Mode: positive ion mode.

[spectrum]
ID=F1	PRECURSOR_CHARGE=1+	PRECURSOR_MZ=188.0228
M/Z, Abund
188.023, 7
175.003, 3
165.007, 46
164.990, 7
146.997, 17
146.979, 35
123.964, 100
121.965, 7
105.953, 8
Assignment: Reads as iron adduct ion (FeC5H12N2O2+). Estimated probability 0.81. tR 6.2 min.

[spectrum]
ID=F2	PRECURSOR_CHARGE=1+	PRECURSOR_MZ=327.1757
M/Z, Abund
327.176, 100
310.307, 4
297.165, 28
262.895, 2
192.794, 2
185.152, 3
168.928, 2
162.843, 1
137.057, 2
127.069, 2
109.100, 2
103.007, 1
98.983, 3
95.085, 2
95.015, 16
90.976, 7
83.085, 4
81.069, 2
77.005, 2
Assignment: Tentative composition C15H28NaO6+. Estimated probability 0.71. tR 5.8 min.
Peak formulas, by exact mass: 81.069 = C6H9+ | 83.085 = C6H11+ | 95.085 = C7H11+ | 109.100 = C8H13+ | 137.057 = C6H10NaO2+ | 185.152 = C11H21O2+ | 297.165 = C14H26NaO5+ (CH2O lost) | 327.176 = precursor

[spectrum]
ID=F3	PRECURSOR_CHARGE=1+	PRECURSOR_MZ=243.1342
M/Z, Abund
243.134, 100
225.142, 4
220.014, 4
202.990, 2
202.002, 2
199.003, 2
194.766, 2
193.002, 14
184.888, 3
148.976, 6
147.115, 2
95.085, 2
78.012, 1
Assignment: The ion is C14H20NaO2+. This ion alone may not settle the call. tR 5.8 min.

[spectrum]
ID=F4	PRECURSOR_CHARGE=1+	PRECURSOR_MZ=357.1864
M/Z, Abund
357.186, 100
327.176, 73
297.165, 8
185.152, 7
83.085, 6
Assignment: Tentative composition C16H30NaO7+. Estimated probability 0.62. tR 5.9 min.
Peak formulas, by exact mass: 83.085 = C6H11+ | 185.152 = C11H21O2+ | 297.165 = C14H26NaO5+ (C2H4O2 lost) | 327.176 = C15H28NaO6+ (CH2O lost) | 357.186 = precursor

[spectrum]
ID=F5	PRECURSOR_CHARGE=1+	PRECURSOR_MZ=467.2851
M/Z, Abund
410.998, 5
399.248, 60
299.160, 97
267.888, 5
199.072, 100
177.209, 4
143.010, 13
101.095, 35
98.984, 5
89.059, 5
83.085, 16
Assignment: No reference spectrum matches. Ranked ion formulas (unconfirmed): C26H40N2NaO4+ (score 0.13, explains 87%). tR 5.9 min.

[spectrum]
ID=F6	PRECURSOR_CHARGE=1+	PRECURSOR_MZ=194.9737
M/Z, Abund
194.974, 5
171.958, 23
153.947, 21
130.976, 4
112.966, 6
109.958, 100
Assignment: Reads as inorganic or metal-containing ion. Estimated probability 0.80. tR 5.5 min.

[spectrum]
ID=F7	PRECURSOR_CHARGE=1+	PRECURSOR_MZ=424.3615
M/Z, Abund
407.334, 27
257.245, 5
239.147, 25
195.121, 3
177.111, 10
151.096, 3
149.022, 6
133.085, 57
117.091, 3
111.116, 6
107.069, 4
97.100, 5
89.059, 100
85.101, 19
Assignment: Likely Laureth-5, CCCCCCCCCCCCOCCOCCOCCOCCOCCO or a close isomer (C22H46O6, [M+NH4]+). Class: Organooxygen compounds. Estimated probability 0.82. tR 6.2 min.
Peak formulas, by exact mass: 85.101 = C6H13+ | 97.100 = C7H13+ | 107.069 = C4H11O3+ | 111.116 = C8H15+ | 239.147 = C10H23O6+ | 407.334 = C22H47O6+ (NH3 lost)
Candidates for C22H46O6 [M+NH4]+, with the chance of each: Laureth-5, CCCCCCCCCCCCOCCOCCOCCOCCOCCO 82% | other 18%

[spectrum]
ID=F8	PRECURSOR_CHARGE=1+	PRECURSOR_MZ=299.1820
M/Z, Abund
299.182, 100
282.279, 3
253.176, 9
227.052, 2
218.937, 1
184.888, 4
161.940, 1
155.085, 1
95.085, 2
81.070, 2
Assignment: Tentative composition C14H28NaO5+. This ion alone may not settle the call. Estimated probability 0.71. tR 5.7 min.
Peak formulas, by exact mass: 81.070 = C6H9+ | 95.085 = C7H11+ | 253.176 = C13H26NaO3+ (CH2O2 lost) | 299.182 = precursor

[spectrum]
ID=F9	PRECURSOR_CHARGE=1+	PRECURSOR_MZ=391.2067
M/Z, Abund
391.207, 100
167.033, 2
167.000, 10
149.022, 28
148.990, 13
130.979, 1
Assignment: Tentative composition C20H32NaO6+. Estimated probability 0.50. tR 6.2 min.
Peak formulas, by exact mass: 149.022 = C8H5O3+ | 167.033 = C8H7O4+ | 391.207 = precursor

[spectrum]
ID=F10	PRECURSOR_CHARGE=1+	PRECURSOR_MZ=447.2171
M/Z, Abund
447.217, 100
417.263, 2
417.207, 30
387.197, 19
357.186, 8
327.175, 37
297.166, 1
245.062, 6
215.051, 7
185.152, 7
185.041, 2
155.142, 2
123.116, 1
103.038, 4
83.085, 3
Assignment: Tentative composition C19H36NaO10+. This ion alone may not settle the call. Estimated probability 0.78. tR 5.9 min.
Peak formulas, by exact mass: 83.085 = C6H11+ | 103.038 = C4H7O3+ | 155.142 = C10H19O+ | 185.041 = C6H10NaO5+ | 185.152 = C11H21O2+ | 215.051 = C7H12NaO6+ | 245.062 = C8H14NaO7+ | 327.175 = C15H28NaO6+ | 357.186 = C16H30NaO7+ (C3H6O3 lost) | 387.197 = C17H32NaO8+ (C2H4O2 lost) | 417.207 = C18H34NaO9+ (CH2O lost) | 447.217 = precursor

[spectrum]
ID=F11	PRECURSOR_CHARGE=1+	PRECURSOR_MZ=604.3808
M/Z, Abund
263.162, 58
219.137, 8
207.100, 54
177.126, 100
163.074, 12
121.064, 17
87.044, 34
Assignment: [M+NH4]+ of C34H50O8, probably Cc1cc(CCC(=O)OCCOCCOCCOC(=O)CCc2cc(C)c(O)c(C(C)(C)C)c2)cc(C(C)(C)C)c1O. Estimated probability 0.85. tR 6.0 min.
Peak formulas, by exact mass: 87.044 = C4H7O2+ | 121.064 = C8H9O+ | 163.074 = C10H11O2+ | 177.126 = C12H17O+ from *Cc1cc(C)c(O)c(C(C)(C)C)c1 | 207.100 = C12H15O3+ | 219.137 = C14H19O2+ from *C(=O)CCc1cc(C)c(O)c(C(C)(C)C)c1 | 263.162 = C16H23O3+ from *CCOC(=O)CCc1cc(C)c(O)c(C(C)(C)C)c1
Candidates for C34H50O8 [M+NH4]+, with the chance of each: Cc1cc(CCC(=O)OCCOCCOCCOC(=O)CCc2cc(C)c(O)c(C(C)(C)C)c2)cc(C(C)(C)C)c1O 85% | other 15%

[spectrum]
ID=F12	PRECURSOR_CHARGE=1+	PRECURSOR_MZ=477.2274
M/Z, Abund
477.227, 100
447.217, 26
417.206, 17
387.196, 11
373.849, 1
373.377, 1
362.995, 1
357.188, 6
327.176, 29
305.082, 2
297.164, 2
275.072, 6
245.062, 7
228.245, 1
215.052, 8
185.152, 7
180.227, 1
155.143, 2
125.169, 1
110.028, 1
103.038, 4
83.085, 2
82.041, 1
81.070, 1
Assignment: Tentative composition C20H38NaO11+. Estimated probability 0.66. tR 5.9 min.
Peak formulas, by exact mass: 83.085 = C6H11+ | 103.038 = C4H7O3+ | 155.143 = C10H19O+ | 185.152 = C11H21O2+ | 215.052 = C7H12NaO6+ | 245.062 = C8H14NaO7+ | 275.072 = C9H16NaO8+ | 297.164 = C14H26NaO5+ | 305.082 = C10H18NaO9+ | 327.176 = C15H28NaO6+ | 357.188 = C18H29O7+ | 387.196 = C17H32NaO8+ (C3H6O3 lost) | 417.206 = C18H34NaO9+ (C2H4O2 lost) | 447.217 = C19H36NaO10+ (CH2O lost) | 477.227 = precursor

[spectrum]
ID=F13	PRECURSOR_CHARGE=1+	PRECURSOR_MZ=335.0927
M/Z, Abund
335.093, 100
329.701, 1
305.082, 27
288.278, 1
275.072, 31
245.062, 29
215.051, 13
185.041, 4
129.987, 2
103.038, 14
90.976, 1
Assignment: C11H20NaO10+; most likely C11H20O10 as [M+Na]+. No structure assigned. Estimated probability 0.90. tR 6.3 min.
Peak formulas, by exact mass: 103.038 = C4H7O3+ | 185.041 = C6H10NaO5+ | 215.051 = C7H12NaO6+ | 245.062 = C8H14NaO7+ (C3H6O3 lost) | 275.072 = C9H16NaO8+ (C2H4O2 lost) | 305.082 = C10H18NaO9+ (CH2O lost) | 335.093 = precursor
Candidates for C11H20O10 [M+Na]+, with the chance of each: CC(=O)OCOCOCOCOCOCOCOC(C)=O 17% | other 83%

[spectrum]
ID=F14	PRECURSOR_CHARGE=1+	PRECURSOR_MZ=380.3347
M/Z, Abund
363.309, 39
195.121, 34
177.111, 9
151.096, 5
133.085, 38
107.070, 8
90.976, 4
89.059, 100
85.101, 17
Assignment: Likely 3,6,9,12-Tetraoxatetracosan-1-ol, CCCCCCCCCCCCOCCOCCOCCOCCO or a close isomer (C20H42O5, [M+NH4]+). Estimated probability 0.83. tR 6.2 min.
Peak formulas, by exact mass: 85.101 = C6H13+ | 107.070 = C4H11O3+ | 151.096 = C6H15O4+ | 195.121 = C8H19O5+ | 363.309 = C20H43O5+ (NH3 lost)
Candidates for C20H42O5 [M+NH4]+, with the chance of each: 3,6,9,12-Tetraoxatetracosan-1-ol, CCCCCCCCCCCCOCCOCCOCCOCCO 83% | 2-[2-[2-[2-(3-methylundecoxy)ethoxy]ethoxy]ethoxy]ethanol, CCCCCCCCC(C)CCOCCOCCOCCOCCO 6% | other 11%

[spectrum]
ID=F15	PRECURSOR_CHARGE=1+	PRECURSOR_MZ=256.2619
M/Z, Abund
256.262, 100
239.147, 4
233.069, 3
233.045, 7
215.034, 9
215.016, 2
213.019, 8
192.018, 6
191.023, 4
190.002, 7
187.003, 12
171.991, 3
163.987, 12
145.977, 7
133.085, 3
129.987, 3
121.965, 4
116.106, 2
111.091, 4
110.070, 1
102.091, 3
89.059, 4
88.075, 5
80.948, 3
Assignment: Tentative composition C16H34NO+. This spectrum alone may not be enough to confirm it. tR 6.3 min.

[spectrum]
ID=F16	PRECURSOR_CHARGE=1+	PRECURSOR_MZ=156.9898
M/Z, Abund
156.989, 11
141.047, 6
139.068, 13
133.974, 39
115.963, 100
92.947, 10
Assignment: Reads as inorganic or metal-containing ion. A better scan would help confirm this. Estimated probability 0.78. tR 5.5 min.

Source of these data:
Acquired on: Q Exactive
Sample metadata: run type: blank
Data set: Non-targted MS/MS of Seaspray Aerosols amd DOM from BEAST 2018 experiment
